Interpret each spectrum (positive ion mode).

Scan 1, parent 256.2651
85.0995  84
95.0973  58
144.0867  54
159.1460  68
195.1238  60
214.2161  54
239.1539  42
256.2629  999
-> Tentative composition C16H34NO+. A better scan would help confirm this. Eluted at 7.1 min.

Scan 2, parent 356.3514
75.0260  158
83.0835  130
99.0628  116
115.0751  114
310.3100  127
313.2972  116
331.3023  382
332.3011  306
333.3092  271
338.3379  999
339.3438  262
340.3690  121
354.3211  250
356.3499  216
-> The ion is C22H46NO2+. Some main peaks are unassigned, so the spectrum may be mixed. Eluted at 7.2 min.

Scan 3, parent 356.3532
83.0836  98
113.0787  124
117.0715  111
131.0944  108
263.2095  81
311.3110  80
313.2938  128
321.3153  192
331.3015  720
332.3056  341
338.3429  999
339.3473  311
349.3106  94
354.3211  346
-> The ion is C22H46NO2+. Eluted at 7.2 min.

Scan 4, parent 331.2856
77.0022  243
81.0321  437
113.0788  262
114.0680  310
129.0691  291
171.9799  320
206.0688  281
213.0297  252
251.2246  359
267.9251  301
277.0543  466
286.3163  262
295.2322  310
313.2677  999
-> The ion is C19H39O4+. A better scan would help confirm this. Eluted at 7.3 min.

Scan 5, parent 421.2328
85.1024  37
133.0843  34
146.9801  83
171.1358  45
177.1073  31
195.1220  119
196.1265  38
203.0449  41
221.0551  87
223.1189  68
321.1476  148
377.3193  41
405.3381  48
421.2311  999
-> Tentative composition C18H39NaO7P+. A better scan would help confirm this. Eluted at 7.3 min.

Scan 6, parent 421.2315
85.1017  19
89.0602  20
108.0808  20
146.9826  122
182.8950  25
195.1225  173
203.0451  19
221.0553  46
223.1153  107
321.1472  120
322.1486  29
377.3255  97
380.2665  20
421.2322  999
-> Tentative composition C18H39NaO7P+. Eluted at 7.3 min.

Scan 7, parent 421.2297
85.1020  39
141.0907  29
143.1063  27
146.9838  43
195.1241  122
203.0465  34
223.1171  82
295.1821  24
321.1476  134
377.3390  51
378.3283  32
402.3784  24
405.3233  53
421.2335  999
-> Tentative composition C18H39NaO7P+. A better scan would help confirm this. Eluted at 7.3 min.

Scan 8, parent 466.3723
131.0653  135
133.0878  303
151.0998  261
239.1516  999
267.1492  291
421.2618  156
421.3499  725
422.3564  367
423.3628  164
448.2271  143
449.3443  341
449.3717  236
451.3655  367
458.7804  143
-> Mass differences fit NH3 to 449.3443, CH3NO to 421.3499. Eluted at 7.3 min.

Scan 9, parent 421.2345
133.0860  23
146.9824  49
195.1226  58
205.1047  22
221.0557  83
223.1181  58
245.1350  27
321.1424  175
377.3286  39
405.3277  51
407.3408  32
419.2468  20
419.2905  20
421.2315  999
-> [M+Na]+ of C18H39O7P; best candidate, uncertain: Tri(butoxyethyl)phosphate, CCCCOCCOP(=O)(OCCOCCCC)OCCOCCCC. Eluted at 7.3 min.

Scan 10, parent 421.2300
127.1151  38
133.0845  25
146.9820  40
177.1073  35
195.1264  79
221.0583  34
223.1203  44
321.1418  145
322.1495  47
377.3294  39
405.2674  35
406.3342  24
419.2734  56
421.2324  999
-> The ion is C18H39NaO7P+. A better scan would help confirm this. Eluted at 7.4 min.

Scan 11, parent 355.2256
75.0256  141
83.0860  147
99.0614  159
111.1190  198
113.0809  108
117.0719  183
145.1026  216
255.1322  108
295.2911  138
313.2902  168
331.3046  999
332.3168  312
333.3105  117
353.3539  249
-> Low-mass fragments fit 113.0809 C4H9N4+, 83.0860 C6H11+. Eluted at 7.4 min.

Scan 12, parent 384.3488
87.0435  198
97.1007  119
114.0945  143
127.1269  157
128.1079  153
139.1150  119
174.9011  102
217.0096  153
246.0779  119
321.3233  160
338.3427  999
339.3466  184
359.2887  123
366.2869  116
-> Tentative composition C23H46NO3+. Eluted at 7.5 min.

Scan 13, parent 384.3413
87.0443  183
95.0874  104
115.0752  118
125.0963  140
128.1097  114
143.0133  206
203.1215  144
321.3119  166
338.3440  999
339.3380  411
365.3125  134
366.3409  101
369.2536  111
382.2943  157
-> Low-mass fragments fit 125.0963 C8H13O+, 87.0443 C4H7O2+. Eluted at 7.5 min.

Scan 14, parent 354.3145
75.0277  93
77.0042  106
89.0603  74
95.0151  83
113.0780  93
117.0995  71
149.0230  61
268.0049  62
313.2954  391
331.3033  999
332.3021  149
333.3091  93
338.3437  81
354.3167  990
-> Low-mass fragments fit 89.0603 C4H9O2+. Eluted at 7.6 min.

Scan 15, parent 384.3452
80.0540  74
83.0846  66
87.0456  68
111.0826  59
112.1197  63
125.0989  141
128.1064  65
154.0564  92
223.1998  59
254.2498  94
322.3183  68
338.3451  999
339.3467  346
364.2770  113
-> The ion is C23H46NO3+. A better scan would help confirm this. Eluted at 7.6 min.

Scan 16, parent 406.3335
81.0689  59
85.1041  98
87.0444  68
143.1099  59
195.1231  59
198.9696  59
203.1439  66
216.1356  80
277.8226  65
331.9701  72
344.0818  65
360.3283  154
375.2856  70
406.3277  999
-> Tentative composition C25H44NO3+. A better scan would help confirm this. Eluted at 7.6 min.

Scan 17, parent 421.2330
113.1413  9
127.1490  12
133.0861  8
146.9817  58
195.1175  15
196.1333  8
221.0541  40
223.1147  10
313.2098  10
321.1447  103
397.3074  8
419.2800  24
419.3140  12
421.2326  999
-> [M+Na]+ of C18H39O7P; best candidate, uncertain: Tri(butoxyethyl)phosphate, CCCCOCCOP(=O)(OCCOCCCC)OCCOCCCC. Class: Organic phosphoric acids and derivatives. Eluted at 7.7 min.
Candidates for C18H39O7P [M+Na]+, with the chance of each: Tri(butoxyethyl)phosphate, CCCCOCCOP(=O)(OCCOCCCC)OCCOCCCC (0.63); tris[2-(2-methylpropoxy)ethyl] phosphate, CC(C)COCCOP(=O)(OCCOCC(C)C)OCCOCC(C)C (0.06); tris(6-hydroxyhexyl) phosphate, O=P(OCCCCCCO)(OCCCCCCO)OCCCCCCO (0.06); not listed (0.25)
Annotated peaks: 133.0861 = C6H13O3+; 146.9817 = C2H5NaO4P+; 195.1175 = C15H15+; 221.0541 = C6H15NaO5P+; 321.1447 = C12H27NaO6P+ (C6H12O lost); 421.2326 = C18H39NaO7P+ precursor

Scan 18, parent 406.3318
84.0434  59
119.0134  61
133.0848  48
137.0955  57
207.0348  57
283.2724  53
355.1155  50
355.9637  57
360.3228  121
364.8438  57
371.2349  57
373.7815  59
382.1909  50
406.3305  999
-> The ion is C25H44NO3+. Eluted at 7.7 min.

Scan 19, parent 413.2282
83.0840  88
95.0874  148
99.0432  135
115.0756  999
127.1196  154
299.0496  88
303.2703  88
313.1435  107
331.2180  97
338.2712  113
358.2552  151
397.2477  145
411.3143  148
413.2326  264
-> Low-mass fragments fit 115.0756 C6H11O2+. Eluted at 7.7 min.

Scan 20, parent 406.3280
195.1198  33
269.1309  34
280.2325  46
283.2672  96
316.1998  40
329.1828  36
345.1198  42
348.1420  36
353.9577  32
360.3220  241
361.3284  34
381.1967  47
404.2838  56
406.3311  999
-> The ion is C23H45NNaO3+. This ion alone may not settle the call. Eluted at 7.7 min.

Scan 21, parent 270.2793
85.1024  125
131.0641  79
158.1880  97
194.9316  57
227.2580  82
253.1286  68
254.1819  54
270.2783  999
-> Tentative composition C17H36NO+. A better scan would help confirm this. Eluted at 7.7 min.

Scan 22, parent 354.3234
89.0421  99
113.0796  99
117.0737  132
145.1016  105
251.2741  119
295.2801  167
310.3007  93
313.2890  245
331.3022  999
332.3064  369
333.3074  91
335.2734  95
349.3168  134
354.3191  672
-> Low-mass fragments fit 145.1016 C11H13+. Eluted at 7.8 min.

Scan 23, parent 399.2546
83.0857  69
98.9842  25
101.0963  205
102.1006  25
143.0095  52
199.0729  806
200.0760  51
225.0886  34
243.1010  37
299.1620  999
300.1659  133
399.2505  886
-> Low-mass fragments fit 101.0963 C6H13O+, 83.0857 C6H11+. Eluted at 7.8 min.

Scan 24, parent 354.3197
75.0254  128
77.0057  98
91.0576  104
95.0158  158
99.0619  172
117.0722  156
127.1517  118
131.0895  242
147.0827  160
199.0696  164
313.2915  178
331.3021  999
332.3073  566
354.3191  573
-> No confident match or formula. Eluted at 7.8 min.

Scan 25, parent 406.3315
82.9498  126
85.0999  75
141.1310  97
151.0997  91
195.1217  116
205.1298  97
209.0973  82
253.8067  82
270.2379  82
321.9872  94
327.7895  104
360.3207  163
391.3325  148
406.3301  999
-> Tentative composition C25H44NO3+. A better scan would help confirm this. Eluted at 7.8 min.

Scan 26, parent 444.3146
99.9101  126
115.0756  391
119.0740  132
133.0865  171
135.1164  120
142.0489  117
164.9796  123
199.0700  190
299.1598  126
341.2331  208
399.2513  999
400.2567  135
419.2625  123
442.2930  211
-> Low-mass fragments fit 142.0489 C6H8NO3+, 135.1164 C10H15+, 133.0865 C6H13O3+, 115.0756 C6H11O2+. Eluted at 7.8 min.

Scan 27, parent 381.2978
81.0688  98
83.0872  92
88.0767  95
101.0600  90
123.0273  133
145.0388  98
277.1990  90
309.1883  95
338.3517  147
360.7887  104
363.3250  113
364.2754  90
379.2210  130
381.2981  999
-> Tentative composition C21H42NaO4+. A better scan would help confirm this. Eluted at 7.8 min.

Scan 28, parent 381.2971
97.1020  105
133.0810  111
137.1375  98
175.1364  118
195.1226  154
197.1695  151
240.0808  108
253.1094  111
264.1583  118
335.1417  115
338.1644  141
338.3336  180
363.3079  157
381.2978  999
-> Tentative composition C21H42NaO4+. A better scan would help confirm this. Some main peaks are unassigned, so the spectrum may be mixed. Eluted at 7.9 min.

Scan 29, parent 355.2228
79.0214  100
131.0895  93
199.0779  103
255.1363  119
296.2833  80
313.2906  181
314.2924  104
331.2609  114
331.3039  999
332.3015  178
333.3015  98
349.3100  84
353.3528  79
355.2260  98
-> No confident match or formula. Eluted at 7.9 min.

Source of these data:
Instrument: maXis
Study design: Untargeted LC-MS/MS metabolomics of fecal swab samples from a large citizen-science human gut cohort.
Run details: run type: blank
Study: AmericanGut3K dataset
Tags: Fecal
Repository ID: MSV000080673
